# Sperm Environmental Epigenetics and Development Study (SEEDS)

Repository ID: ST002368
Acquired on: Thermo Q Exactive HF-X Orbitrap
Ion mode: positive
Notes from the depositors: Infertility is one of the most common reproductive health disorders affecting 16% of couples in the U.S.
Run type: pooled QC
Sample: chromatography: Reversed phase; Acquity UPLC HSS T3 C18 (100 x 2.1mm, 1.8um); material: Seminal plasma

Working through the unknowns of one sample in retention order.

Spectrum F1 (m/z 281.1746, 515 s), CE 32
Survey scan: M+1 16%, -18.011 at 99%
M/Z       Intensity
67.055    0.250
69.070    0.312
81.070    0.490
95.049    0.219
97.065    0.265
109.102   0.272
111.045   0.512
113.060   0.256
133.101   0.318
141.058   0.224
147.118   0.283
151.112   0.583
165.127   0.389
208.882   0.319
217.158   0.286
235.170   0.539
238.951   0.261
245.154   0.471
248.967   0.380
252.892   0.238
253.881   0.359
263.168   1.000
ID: Mass differences fit 2 H2O to 245.154, CH2O2 to 235.170, CH2O2 + H2O to 217.158. Small ions: 151.112 C10H15O+, 111.045 C6H7O2+, 81.070 C6H9+. No confident formula. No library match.

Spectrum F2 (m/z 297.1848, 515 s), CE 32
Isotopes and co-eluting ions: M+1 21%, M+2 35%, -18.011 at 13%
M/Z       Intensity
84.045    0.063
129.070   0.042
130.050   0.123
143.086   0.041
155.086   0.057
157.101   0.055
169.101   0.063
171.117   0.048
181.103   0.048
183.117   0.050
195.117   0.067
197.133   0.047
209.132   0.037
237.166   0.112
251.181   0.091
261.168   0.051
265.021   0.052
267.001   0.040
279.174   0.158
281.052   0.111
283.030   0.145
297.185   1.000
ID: Mass differences fit H2O to 279.174. The ion is C20H25O2+. This scan alone may not settle the call. Confidence 0.98.

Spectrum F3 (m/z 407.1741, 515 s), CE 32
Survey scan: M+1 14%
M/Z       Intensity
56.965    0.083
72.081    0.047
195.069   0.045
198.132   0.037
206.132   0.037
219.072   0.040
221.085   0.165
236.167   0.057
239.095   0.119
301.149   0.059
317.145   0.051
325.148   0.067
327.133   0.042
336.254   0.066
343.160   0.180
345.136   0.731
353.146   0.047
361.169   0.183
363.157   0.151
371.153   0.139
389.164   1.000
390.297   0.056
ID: Mass differences fit H2O to 389.164, 2 H2O to 371.153, CH2O2 to 361.169. No confident formula. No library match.

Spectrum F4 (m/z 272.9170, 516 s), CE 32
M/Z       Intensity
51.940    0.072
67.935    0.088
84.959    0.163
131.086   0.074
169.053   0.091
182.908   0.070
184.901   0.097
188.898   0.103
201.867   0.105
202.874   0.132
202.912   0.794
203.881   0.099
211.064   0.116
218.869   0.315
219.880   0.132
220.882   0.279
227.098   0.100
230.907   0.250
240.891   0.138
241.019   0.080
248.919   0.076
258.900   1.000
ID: Likely inorganic or metal-containing ion. Confidence 0.80. The spectrum may be mixed.

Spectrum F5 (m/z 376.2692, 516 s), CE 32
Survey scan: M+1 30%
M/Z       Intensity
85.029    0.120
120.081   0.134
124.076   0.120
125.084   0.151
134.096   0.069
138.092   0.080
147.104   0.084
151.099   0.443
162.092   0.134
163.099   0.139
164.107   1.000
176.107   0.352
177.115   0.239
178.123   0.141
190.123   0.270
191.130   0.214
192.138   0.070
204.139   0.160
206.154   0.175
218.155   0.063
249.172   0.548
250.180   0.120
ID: Small ions: 164.107 C10H14NO+, 124.076 C7H10NO+, 120.081 C8H10N+. Tentative formulas, best first: C19H38NO6+ 0.51. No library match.

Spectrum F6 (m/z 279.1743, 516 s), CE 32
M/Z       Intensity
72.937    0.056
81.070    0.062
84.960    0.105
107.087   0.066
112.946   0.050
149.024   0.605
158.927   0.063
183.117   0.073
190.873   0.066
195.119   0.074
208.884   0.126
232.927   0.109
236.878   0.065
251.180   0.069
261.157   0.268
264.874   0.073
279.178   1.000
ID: Small ions: 81.070 C6H9+. No confident formula. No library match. The spectrum may be mixed.

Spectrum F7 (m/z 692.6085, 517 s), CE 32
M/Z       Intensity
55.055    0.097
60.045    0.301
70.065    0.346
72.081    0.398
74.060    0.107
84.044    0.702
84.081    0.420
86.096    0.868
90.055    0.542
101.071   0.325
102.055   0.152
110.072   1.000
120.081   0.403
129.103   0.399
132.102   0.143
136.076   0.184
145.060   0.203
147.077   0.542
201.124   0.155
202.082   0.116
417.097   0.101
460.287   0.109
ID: Small ions: 110.072 C5H8N3+, 86.096 C5H12N+, 84.044 C4H6NO+. No confident formula. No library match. The spectrum may be mixed.

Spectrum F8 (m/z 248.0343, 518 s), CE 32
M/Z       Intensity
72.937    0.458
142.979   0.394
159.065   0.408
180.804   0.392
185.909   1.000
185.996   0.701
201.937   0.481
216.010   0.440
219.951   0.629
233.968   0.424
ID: Likely inorganic or metal-containing ion. This scan alone may not settle the call. Confidence 0.78.

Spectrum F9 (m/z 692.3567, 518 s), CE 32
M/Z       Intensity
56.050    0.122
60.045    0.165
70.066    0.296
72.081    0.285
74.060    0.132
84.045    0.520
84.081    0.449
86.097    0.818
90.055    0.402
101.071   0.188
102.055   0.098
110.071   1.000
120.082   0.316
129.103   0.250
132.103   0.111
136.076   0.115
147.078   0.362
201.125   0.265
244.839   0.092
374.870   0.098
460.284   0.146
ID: Small ions: 110.071 C5H8N3+, 86.097 C5H12N+, 84.045 C4H6NO+. No confident formula. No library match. The spectrum may be mixed.

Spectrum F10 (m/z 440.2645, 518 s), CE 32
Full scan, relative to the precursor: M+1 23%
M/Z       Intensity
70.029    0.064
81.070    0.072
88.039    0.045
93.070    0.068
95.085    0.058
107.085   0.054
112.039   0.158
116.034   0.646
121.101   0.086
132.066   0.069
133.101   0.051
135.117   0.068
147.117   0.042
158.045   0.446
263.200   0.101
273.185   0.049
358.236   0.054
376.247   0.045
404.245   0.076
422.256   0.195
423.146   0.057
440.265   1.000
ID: Best ion formula, uncertain: C23H38NO7+. Confidence 0.86.

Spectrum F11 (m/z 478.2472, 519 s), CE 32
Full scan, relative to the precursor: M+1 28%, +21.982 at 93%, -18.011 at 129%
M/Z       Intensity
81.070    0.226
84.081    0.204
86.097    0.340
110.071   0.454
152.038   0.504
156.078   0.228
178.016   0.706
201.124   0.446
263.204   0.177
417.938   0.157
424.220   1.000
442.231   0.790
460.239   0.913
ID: Small ions: 110.071 C5H8N3+, 86.097 C5H12N+, 81.070 C6H9+. No confident formula. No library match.

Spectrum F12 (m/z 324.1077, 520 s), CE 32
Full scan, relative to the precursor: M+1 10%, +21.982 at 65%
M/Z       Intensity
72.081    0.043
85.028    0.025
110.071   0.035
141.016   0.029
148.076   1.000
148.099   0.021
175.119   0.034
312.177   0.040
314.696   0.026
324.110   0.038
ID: Mass differences fit C6H8O6 to 148.076. C15H18NO7+; most likely C15H17NO7 as [M+H]+. No structure assigned. Confidence 0.84.

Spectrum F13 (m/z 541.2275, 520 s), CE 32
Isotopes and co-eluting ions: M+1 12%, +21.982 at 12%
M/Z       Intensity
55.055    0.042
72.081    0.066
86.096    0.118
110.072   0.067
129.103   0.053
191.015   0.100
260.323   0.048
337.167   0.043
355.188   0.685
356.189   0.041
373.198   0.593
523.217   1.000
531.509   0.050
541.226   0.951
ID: Mass differences fit H2O to 523.217. Small ions: 110.072 C5H8N3+, 86.096 C5H12N+, 72.081 C4H10N+. No confident formula. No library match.

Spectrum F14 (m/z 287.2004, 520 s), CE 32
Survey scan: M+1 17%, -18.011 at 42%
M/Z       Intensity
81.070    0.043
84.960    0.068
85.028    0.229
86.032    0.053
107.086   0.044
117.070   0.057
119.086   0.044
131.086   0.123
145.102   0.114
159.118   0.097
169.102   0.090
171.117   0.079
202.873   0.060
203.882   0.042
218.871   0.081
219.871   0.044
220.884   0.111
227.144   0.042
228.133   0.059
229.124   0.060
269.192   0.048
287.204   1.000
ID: Small ions: 171.117 C13H15+, 169.102 C13H13+, 85.028 C4H5O2+. No confident formula. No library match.

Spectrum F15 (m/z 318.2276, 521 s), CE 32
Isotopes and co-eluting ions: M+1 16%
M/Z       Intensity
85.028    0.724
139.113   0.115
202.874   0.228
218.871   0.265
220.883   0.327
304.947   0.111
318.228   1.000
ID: Best ion formula, uncertain: C16H32NO5+.

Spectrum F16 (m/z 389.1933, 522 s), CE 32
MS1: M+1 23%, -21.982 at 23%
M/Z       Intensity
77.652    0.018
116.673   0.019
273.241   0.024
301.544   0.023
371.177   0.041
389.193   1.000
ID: Best ion formula, uncertain: C20H30NaO6+. This scan alone may not settle the call.

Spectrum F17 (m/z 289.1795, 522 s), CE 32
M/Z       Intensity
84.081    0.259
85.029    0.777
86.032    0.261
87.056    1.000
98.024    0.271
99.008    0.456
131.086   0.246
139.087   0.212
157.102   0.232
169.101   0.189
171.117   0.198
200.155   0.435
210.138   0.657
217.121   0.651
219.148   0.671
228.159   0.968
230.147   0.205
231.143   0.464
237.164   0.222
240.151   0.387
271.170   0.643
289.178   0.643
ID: Mass differences fit H2O to 271.170. Small ions: 99.008 C4H3O3+, 87.056 C3H7N2O+, 85.029 C4H5O2+. No confident formula. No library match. The spectrum may be mixed.

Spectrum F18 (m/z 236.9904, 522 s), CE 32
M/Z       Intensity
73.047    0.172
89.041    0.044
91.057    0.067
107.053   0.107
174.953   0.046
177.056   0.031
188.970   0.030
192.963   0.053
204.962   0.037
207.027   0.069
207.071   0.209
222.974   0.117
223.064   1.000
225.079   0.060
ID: Likely siloxane background ion. Confidence 0.95. The spectrum may be mixed.

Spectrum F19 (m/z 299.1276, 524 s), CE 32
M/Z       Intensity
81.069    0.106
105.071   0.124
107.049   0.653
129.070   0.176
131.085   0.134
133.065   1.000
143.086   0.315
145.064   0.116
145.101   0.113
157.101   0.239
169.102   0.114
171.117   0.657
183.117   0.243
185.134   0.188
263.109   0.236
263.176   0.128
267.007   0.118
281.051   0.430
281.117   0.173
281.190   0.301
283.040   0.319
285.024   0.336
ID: [M+H]+ of C18H18O4; probably Enterolactone, O=C1OCC(Cc2cccc(O)c2)C1Cc1cccc(O)c1 or a near isomer. Confidence 0.79. The spectrum may be mixed.
Ranked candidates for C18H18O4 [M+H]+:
- Enterolactone, O=C1OCC(Cc2cccc(O)c2)C1Cc1cccc(O)c1 (0.26)
- none of these (0.74)

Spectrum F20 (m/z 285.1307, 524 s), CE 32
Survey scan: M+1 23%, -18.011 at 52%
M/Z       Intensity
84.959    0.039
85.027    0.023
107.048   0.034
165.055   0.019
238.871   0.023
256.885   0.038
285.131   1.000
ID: The ion is C12H22NaO6+. This ion alone may not settle the call.

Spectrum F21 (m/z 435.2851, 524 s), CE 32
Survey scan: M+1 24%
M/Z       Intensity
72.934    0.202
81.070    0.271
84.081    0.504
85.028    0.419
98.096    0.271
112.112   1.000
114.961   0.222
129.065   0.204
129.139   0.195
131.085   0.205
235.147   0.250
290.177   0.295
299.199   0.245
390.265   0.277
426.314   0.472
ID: Small ions: 112.112 C7H14N+, 98.096 C6H12N+, 84.081 C5H10N+. No confident formula. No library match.

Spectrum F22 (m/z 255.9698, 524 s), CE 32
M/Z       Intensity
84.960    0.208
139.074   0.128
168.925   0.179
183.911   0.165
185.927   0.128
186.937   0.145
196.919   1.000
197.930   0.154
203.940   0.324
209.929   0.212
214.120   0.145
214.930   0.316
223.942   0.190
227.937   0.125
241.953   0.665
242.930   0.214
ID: Likely inorganic or metal-containing ion. Confidence 0.80.
